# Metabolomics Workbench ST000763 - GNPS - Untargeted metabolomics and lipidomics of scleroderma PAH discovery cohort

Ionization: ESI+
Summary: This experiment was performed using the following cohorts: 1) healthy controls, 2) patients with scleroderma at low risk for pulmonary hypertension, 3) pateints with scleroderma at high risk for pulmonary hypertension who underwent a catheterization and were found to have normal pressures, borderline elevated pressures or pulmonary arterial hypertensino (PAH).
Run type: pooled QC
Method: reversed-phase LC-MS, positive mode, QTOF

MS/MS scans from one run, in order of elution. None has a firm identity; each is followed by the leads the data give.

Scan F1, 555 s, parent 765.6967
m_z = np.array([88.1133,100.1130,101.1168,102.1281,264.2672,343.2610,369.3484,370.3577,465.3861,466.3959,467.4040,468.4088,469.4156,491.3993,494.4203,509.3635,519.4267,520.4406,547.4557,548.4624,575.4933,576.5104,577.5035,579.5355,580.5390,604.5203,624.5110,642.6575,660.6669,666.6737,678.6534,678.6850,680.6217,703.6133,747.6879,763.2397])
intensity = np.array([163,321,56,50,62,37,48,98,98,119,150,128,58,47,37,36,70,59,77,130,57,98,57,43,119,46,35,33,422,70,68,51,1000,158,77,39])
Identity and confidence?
Low-mass fragments fit 100.1130 C6H14N+, 88.1133 C5H14N+.

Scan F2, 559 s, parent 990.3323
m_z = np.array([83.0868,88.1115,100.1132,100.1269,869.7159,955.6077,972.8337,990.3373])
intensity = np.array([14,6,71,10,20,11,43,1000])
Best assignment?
Low-mass fragments fit 100.1132 C6H14N+, 88.1115 C5H14N+, 83.0868 C6H11+.

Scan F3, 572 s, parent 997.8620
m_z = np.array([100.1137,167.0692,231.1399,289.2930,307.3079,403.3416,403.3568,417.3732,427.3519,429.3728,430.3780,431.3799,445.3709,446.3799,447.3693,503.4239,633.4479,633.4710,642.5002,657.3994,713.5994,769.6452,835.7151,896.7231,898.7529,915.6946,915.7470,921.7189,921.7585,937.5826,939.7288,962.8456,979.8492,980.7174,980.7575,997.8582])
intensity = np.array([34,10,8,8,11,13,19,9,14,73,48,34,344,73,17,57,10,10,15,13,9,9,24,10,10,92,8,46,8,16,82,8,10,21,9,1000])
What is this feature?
Ion formula probably C59H116N2O7P+. The selected precursor is its M+2 isotope peak.

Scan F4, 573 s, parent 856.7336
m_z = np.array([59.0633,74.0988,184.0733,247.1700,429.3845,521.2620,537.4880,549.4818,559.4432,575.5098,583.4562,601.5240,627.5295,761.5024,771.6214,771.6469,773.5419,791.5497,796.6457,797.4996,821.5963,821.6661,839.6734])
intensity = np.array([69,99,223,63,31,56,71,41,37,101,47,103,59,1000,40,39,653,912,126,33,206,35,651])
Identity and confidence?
Ion formula probably C54H96NO6+. The selected precursor is its M+2 isotope peak.

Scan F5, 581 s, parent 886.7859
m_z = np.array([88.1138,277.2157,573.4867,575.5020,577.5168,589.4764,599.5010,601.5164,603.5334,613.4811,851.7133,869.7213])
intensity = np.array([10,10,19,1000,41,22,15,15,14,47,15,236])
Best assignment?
Ion C56H104NO6+, likely [M+NH4]+ of C56H100O6; structure open. Likely class: Glycerolipids. This scan alone may not settle the call.
Fragment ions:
  575.5020: C37H67O4+

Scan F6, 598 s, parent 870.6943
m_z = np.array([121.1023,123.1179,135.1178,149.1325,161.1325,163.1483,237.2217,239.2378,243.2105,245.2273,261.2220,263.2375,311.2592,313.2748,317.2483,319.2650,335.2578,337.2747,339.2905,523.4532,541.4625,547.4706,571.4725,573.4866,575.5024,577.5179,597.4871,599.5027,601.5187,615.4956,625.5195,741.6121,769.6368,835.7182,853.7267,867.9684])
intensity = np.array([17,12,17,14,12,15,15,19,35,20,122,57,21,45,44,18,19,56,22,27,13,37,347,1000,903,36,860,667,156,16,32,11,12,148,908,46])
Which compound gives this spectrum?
Ion formula probably C52H97KNO6+. Another ion of the same compound would help confirm this.
Fragment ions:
  261.2220: C18H29O+
  263.2375: C18H31O+
  313.2748: C19H37O3+
  317.2483: C21H33O2+
  337.2747: C21H37O3+
  571.4725: C37H63O4+
  573.4866: C37H65O4+
  575.5024: C37H67O4+
  597.4871: C34H70KO5+
  599.5027: C39H67O4+
  601.5187: C39H69O4+

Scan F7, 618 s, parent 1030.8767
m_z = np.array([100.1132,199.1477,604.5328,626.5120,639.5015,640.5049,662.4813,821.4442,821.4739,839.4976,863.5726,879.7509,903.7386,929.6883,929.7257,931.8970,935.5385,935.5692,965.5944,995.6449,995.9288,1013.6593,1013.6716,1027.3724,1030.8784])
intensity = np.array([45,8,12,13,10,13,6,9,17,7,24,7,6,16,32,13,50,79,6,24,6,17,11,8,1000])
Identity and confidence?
Ion formula probably C67H116NO6+. This scan alone may not settle the call.

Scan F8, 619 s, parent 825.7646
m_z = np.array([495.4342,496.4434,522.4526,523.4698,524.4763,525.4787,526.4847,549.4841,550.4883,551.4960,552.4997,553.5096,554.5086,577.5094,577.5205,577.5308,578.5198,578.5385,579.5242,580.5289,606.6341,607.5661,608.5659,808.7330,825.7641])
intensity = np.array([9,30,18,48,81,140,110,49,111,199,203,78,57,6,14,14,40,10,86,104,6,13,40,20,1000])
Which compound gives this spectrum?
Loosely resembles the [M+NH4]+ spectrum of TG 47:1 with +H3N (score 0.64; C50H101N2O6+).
